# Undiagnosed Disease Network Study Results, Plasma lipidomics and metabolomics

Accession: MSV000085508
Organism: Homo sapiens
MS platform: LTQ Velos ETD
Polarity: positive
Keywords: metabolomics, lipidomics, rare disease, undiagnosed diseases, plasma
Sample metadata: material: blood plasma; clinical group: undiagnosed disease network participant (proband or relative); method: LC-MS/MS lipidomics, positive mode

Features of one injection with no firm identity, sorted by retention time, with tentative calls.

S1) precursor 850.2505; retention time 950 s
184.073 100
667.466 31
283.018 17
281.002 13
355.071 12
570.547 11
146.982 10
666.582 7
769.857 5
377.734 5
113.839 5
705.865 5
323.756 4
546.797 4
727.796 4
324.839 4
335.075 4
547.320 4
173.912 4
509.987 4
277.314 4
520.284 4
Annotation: Reads as siloxane background ion. A better scan would help confirm this. (p = 0.93)

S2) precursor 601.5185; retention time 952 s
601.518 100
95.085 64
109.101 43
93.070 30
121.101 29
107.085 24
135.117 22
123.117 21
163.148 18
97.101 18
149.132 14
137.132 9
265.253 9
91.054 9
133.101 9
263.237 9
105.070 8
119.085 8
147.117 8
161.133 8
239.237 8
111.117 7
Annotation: Likely formula C39H70O5 ([M+H-H2O]+, ion C39H69O4+). (p = 0.82).
Peak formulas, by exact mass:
91.054: C7H7+
93.070: C7H9+
95.085: C7H11+
97.101: C7H13+
105.070: C8H9+
107.085: C8H11+
109.101: C8H13+
111.117: C8H15+
119.085: C9H11+
121.101: C9H13+
123.117: C9H15+
133.101: C10H13+
135.117: C10H15+
137.132: C10H17+
147.117: C11H15+
149.132: C11H17+
161.133: C12H17+
163.148: C12H19+
239.237: C16H31O+
263.237: C18H31O+
265.253: C18H33O+
601.518: C39H69O4+ precursor

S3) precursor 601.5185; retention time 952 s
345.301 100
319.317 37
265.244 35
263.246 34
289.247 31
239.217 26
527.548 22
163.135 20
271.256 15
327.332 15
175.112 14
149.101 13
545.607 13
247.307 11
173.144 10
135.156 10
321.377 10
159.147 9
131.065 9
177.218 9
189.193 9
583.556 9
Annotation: Tentative composition C39H69O4+.

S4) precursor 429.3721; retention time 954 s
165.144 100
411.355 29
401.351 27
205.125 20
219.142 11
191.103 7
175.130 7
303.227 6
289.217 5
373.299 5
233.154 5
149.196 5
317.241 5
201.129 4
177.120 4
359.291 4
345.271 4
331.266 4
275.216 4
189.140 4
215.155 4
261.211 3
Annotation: Composition C29H49O2+; not identified further. A better scan would help confirm this. Some main peaks are unassigned, so the spectrum may be mixed.

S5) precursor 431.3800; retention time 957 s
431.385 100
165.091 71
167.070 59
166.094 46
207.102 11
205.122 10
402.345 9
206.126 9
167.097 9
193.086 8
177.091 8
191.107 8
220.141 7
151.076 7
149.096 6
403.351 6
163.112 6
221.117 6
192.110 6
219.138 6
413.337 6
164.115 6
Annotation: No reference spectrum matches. Formula: undetermined. Small ions: 163.112 C11H15O+, 151.076 C9H11O2+, 149.096 C10H13O+.

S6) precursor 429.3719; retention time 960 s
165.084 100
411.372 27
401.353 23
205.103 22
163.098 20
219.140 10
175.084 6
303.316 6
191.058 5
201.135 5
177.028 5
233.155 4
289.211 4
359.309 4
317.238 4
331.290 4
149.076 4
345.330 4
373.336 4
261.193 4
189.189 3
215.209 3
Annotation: Composition C29H49O2+; not identified further. A better scan would help confirm this. Some main peaks are unassigned, so the spectrum may be mixed.

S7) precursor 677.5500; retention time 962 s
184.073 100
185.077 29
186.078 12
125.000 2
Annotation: Reads as inorganic or metal-containing ion. A better scan would help confirm this. (p = 0.78)

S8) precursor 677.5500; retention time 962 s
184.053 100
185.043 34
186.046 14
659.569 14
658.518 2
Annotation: Reads as inorganic or metal-containing ion. A better scan would help confirm this. (p = 0.78)
